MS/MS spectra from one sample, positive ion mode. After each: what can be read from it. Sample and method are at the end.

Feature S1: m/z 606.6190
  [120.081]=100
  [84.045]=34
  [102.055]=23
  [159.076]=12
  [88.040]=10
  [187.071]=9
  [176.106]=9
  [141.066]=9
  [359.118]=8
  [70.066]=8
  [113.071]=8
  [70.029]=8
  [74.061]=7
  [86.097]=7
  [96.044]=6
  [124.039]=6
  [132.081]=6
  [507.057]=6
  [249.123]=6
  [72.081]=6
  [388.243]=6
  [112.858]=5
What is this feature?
Ranked ion formulas (unconfirmed): C40H80NO2+ 0.67. If C40H80NO2+: main product ions: 120.081 C8H10N+, 102.055 C4H8NO2+, 96.044 C5H6NO+, 88.040 C3H6NO2+, 86.097 C5H12N+, 84.045 C4H6NO+, 74.061 C3H8NO+, 72.081 C4H10N+, 70.066 C4H8N+, 70.029 C3H4NO+. Retention 209 s.

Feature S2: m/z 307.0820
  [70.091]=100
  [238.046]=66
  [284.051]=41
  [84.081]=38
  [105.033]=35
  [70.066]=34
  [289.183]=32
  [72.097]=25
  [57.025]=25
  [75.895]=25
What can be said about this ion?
Small ions: 84.081 C5H10N+, 70.066 C4H8N+. Often a marker: 84.081 (lysine or pipecolate immonium), 70.066 (proline immonium); isomers are possible. Retention 210 s.

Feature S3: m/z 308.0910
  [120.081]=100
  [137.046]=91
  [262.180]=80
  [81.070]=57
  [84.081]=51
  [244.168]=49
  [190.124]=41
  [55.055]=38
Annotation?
Best ion formula, uncertain: C17H11N5Na+. A better scan would help confirm this. Retention 210 s.

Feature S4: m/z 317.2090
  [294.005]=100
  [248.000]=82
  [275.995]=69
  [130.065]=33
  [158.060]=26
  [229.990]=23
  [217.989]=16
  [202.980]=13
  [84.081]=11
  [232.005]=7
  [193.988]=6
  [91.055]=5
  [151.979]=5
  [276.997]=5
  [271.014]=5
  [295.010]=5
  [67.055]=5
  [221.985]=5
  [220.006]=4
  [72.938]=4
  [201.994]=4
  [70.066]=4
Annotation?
Small ions: 91.055 C7H7+, 84.081 C5H10N+. Retention 210 s.

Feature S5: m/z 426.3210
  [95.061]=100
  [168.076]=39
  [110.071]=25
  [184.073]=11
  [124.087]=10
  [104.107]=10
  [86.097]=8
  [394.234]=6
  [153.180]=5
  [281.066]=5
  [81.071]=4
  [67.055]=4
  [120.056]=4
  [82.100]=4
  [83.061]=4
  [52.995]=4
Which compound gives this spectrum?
Small ions: 104.107 C5H14NO+, 95.061 C5H7N2+, 86.097 C5H12N+. Retention 210 s.

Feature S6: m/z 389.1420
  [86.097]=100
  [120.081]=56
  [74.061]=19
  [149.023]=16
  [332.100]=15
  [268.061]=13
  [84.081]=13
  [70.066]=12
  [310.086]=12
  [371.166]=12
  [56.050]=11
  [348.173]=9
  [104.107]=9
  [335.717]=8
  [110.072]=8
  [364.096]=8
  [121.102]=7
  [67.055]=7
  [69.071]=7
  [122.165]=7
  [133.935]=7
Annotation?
Small ions: 121.102 C9H13+, 104.107 C5H14NO+, 86.097 C5H12N+, 84.081 C5H10N+, 74.061 C3H8NO+, 70.066 C4H8N+, 69.071 C5H9+, 67.055 C5H7+, 56.050 C3H6N+. Often a marker: 86.097 (leucine or isoleucine immonium); isomers are possible. Ranked ion formulas (unconfirmed): C24H22ClN2O+ 0.18. Retention 210 s.

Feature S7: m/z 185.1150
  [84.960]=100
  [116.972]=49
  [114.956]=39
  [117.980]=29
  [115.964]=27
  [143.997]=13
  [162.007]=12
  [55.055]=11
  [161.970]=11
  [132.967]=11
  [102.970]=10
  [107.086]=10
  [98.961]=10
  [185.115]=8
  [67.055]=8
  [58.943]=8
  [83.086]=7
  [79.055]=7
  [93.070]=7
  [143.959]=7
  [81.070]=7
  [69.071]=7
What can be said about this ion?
Likely inorganic or metal-containing ion. A better scan would help confirm this. Retention 211 s.

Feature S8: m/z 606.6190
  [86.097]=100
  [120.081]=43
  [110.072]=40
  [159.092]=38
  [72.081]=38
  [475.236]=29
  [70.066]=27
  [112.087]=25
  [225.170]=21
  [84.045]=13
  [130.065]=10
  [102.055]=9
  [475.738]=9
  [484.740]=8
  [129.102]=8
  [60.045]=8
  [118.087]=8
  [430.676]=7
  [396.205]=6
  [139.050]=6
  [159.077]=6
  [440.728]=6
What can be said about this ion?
Small ions: 120.081 C8H10N+, 118.087 C5H12NO2+, 102.055 C4H8NO2+, 86.097 C5H12N+, 84.045 C4H6NO+, 72.081 C4H10N+, 70.066 C4H8N+, 60.045 C2H6NO+. Often a marker: 120.081 (phenylalanine immonium), 86.097 (leucine or isoleucine immonium), 70.066 (proline immonium); isomers are possible. Ranked ion formulas (unconfirmed): C40H80NO2+ 0.48. Retention 211 s.

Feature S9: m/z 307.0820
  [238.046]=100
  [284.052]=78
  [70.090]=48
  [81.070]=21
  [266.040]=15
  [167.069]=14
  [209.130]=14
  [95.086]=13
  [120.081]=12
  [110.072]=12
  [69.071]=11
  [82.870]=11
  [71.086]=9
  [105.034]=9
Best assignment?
Small ions: 95.086 C7H11+, 81.070 C6H9+, 71.086 C5H11+, 69.071 C5H9+. Retention 211 s.

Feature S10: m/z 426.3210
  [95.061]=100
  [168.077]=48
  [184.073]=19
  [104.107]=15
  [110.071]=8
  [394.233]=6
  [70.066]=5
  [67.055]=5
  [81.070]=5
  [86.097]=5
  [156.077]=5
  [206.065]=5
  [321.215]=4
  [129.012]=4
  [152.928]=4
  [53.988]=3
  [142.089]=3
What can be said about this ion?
Small ions: 104.107 C5H14NO+, 95.061 C5H7N2+, 70.066 C4H8N+, 67.055 C5H7+. Often a marker: 104.107 (choline); isomers are possible. Retention 212 s.

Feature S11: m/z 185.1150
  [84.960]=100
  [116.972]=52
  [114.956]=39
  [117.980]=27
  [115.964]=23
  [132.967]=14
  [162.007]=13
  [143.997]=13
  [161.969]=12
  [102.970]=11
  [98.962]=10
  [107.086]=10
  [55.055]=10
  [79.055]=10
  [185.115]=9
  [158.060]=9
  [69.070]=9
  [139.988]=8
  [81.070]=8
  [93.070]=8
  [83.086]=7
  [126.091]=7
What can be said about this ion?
Likely inorganic or metal-containing ion. A better scan would help confirm this. Retention 212 s.

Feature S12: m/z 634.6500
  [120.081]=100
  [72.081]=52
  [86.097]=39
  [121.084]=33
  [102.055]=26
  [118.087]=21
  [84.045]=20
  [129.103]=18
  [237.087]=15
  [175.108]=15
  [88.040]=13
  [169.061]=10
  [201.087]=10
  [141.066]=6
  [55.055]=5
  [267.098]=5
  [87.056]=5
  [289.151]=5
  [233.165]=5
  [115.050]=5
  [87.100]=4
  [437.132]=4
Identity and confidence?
Ranked ion formulas (unconfirmed): C42H84NO2+ 0.61. If C42H84NO2+: assigned ions: 120.081 C8H10N+, 118.087 C5H12NO2+, 102.055 C4H8NO2+, 88.040 C3H6NO2+, 86.097 C5H12N+, 84.045 C4H6NO+, 72.081 C4H10N+, 55.055 C4H7+. Retention 212 s.

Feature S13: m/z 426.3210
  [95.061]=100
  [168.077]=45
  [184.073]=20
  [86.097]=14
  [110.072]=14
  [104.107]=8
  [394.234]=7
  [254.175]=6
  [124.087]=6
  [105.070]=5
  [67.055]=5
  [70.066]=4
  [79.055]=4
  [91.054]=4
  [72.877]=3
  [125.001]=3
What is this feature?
Best ion formula, uncertain: C24H44NO5+. This spectrum alone may not be enough to confirm it. Retention 213 s.

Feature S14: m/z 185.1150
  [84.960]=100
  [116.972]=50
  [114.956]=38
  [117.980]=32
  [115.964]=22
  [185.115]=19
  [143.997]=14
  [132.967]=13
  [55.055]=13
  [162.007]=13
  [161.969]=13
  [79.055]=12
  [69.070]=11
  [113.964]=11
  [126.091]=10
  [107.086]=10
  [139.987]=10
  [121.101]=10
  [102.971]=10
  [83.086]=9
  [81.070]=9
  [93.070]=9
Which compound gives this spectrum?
Likely inorganic or metal-containing ion. A better scan would help confirm this. Retention 214 s.

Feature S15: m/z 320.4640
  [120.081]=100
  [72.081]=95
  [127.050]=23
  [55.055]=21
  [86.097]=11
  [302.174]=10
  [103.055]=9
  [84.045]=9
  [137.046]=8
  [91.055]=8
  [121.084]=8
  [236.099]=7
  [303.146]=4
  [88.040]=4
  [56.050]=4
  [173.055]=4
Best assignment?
Small ions: 120.081 C8H10N+, 103.055 C8H7+, 91.055 C7H7+, 86.097 C5H12N+, 84.045 C4H6NO+, 72.081 C4H10N+, 55.055 C4H7+. Often a marker: 120.081 (phenylalanine immonium); isomers are possible. Retention 214 s.

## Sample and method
Source: Papio
Acquired on: Q Exactive
Preparation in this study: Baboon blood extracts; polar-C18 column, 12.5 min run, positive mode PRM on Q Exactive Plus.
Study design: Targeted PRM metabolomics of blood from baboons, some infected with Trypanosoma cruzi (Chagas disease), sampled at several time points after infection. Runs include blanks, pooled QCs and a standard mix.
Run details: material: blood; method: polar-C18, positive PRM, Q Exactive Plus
Project: Massive UTEP BB Pos PRM 04192019
